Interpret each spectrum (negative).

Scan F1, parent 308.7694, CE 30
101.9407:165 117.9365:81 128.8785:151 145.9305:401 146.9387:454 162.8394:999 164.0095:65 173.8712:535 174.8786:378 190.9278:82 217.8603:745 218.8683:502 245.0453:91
Reads as inorganic or metal-containing ion. (p = 0.80). Retention 13 s.

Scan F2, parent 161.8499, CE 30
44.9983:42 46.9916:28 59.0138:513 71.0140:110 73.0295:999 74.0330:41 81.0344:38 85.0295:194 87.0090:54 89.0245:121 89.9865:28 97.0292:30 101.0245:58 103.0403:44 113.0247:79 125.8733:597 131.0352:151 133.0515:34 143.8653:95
Precursor loses HCl to 125.8733. The spectrum may be mixed. Retention 20 s.

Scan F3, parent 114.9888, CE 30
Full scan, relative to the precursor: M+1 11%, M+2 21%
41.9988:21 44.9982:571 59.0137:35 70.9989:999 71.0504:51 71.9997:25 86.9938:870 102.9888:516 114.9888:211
Precursor loses CO to 86.9938, CO2 to 70.9989. Retention 32 s.

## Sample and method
Organism or sample type: Lacticaseibacillus casei
MS platform: Thermo Orbitrap Exploris 120
Study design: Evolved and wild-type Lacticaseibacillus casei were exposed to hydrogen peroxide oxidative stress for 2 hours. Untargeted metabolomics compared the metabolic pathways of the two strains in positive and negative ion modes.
Genotype: wild type
Method: negative ion mode, reversed phase
Dose: 1.5 mM
Time: 2 hours
Treatment: hydrogen peroxide oxidative stress
Material: bacterial cells
Medium: MRS
Title: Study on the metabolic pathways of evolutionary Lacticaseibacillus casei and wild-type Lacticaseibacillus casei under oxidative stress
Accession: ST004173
